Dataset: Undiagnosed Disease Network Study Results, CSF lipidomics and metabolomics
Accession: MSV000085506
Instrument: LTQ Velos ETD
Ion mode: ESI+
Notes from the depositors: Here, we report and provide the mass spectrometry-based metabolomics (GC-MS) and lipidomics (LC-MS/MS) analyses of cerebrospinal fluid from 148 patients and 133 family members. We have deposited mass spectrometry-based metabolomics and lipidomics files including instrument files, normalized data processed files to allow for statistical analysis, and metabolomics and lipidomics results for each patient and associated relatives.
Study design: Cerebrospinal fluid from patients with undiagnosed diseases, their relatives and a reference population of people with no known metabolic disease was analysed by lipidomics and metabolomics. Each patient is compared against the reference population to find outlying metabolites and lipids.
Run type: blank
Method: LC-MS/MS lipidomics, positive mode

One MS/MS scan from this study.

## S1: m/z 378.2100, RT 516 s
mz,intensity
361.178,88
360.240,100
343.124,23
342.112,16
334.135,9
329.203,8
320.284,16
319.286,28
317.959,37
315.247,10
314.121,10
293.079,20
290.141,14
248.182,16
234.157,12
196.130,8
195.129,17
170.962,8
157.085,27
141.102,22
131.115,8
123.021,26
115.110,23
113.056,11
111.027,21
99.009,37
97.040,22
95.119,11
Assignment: By mass alone: 99.009 C4H3O3+, 97.040 C4H5N2O+. No formula scored well. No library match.
